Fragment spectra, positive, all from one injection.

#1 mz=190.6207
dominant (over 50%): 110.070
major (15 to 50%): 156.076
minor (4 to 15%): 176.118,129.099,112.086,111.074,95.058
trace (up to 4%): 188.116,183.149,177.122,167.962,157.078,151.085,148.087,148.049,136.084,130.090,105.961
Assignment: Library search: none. Formula: undetermined. Elutes at 51 s.

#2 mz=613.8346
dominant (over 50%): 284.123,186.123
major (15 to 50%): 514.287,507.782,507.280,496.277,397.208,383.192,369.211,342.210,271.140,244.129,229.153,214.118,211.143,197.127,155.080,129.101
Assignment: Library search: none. Formula: undetermined. Low-mass fragments fit 155.080 C7H11N2O2+. Elutes at 259 s.

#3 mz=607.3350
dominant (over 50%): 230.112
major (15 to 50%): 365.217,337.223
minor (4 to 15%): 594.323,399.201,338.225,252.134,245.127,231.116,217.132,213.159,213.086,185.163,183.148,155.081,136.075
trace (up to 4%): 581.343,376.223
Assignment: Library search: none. Formula: undetermined. Low-mass fragments fit 155.081 C7H11N2O2+, 136.075 C8H10NO+. Elutes at 303 s.

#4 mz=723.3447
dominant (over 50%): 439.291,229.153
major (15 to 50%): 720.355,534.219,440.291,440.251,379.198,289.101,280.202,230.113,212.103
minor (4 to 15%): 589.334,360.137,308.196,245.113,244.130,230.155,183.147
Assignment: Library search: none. Formula candidates: C37H52N2NaO11+ 0.11. Elutes at 356 s.

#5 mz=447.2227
dominant (over 50%): 120.079 [C8H10N+]
major (15 to 50%): 270.123,263.106,223.110 [C16H15O+],211.106 [C10H15N2O3+],199.109 [C12H13N3+•],197.130,188.071,170.058 [C11H8NO+],166.084 [C7H10N4O+•],146.059 [C9H8NO+],130.062
minor (4 to 15%): 215.081,188.143 [C13H18N+],187.088,159.090 [C10H11N2+],116.068,102.057
Assignment: Ion formula probably C22H31N4O6+. Another ion of the same compound would help confirm this. Estimated probability 0.62. Elutes at 361 s.

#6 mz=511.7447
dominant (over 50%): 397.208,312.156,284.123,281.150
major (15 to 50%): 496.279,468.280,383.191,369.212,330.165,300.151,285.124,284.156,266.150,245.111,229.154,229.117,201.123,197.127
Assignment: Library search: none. Formula: undetermined. Elutes at 401 s.

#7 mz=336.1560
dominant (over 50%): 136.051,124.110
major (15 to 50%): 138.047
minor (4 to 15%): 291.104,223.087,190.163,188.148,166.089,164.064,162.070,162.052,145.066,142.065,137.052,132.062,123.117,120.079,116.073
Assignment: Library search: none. Formula: undetermined. Low-mass fragments fit 142.065 C10H8N+, 124.110 C8H14N+. Elutes at 459 s.

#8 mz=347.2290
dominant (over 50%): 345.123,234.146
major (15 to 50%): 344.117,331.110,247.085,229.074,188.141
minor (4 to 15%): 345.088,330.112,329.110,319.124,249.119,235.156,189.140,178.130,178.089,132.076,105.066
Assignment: Ion formula probably C15H31N4O5+. This spectrum alone may not be enough to confirm it. Elutes at 475 s.

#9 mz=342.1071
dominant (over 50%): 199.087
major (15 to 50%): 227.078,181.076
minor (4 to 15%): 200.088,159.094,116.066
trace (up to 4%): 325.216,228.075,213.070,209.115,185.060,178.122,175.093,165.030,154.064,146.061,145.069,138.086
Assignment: Ion formula probably C17H16N3O5+. This scan alone may not settle the call. Elutes at 491 s.

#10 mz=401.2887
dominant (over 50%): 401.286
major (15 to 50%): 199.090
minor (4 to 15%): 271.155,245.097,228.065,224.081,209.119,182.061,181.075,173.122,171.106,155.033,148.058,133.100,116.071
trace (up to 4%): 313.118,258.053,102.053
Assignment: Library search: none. Formula: undetermined. Low-mass fragments fit 155.033 C7H7O4+, 133.100 C10H13+. Elutes at 513 s.

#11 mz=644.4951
dominant (over 50%): 133.084 [C6H13O3+]
major (15 to 50%): 459.280,221.137 [C10H21O5+],177.111 [C8H17O4+]
minor (4 to 15%): 461.279,460.273 [C19H42NO11+],419.128,415.251 [C18H39O10+],371.230,367.167,353.214 [C16H33O8+],326.212,260.023,230.092,174.972 [CH3O10+],169.190,160.083,134.088
Assignment: Tentatively CCCCCCCCCCCCOCCOCCOCCOCCOCCOCCOCCOCCOCCOCCO or a related isomer (C32H66O11, [M+NH4]+). Class: Organooxygen compounds. This scan alone may not settle the call. Estimated probability 0.50. Elutes at 544 s.
Chance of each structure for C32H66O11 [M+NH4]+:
- CCCCCCCCCCCCOCCOCCOCCOCCOCCOCCOCCOCCOCCOCCO: 0.17
- CCCCCCCCCCC(C)OCCOCCOCCOCCOCCOCCOCCOCCOCCOCCO (in silico): 0.03
- none of these: 0.80

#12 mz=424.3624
dominant (over 50%): 239.148 [C10H23O6+],133.084
major (15 to 50%): 240.155,177.106,151.097 [C9H13NO+•]
minor (4 to 15%): 397.203,365.301,291.084,264.134,238.116,224.140,221.139,213.161,195.121 [C8H19O5+],176.066,164.037,149.020,111.101
Assignment: Tentatively Laureth-5, CCCCCCCCCCCCOCCOCCOCCOCCOCCO or a related isomer (C22H46O6, [M+NH4]+). This scan alone may not settle the call. Estimated probability 0.56. Elutes at 551 s.
Chance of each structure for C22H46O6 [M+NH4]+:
- Laureth-5, CCCCCCCCCCCCOCCOCCOCCOCCOCCO: 0.56
- none of these: 0.44

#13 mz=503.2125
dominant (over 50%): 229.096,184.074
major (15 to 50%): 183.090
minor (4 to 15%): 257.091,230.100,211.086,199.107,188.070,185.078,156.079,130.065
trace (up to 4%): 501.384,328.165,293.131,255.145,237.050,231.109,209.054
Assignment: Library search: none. Formula candidates: C24H31N4O8+ 0.09. Low-mass fragments fit 130.065 C9H8N+. Elutes at 582 s.

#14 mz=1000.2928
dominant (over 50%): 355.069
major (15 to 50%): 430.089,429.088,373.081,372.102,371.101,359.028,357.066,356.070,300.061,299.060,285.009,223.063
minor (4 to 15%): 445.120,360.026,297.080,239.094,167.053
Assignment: Likely siloxane background ion. Estimated probability 0.95. Elutes at 597 s.

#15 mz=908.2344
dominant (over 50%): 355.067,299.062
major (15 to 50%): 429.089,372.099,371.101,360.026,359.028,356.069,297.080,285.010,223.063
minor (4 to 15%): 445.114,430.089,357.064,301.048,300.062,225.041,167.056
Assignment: Likely siloxane background ion. Estimated probability 0.95. Elutes at 669 s.

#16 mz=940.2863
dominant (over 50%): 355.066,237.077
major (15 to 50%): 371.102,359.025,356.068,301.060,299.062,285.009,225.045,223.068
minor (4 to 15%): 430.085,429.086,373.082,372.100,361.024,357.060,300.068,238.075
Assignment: Likely siloxane background ion. This scan alone may not settle the call. Estimated probability 0.93. Elutes at 682 s.

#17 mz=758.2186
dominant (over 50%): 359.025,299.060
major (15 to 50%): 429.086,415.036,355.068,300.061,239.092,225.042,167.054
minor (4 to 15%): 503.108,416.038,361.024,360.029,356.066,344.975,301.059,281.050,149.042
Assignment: Likely siloxane background ion. Estimated probability 0.95. Elutes at 739 s.

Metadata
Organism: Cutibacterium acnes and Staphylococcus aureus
MS platform: maXis
Study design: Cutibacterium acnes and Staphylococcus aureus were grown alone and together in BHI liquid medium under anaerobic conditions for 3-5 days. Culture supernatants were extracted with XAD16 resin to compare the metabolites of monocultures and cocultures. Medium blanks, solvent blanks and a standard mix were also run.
This injection: setting: anaerobic culture; material: culture supernatant XAD16 extract; method: C18 reversed phase, ESI positive, maXis Q-TOF; treatment: coculture; strain: KPA171202 and JE2; medium: BHI liquid medium
Data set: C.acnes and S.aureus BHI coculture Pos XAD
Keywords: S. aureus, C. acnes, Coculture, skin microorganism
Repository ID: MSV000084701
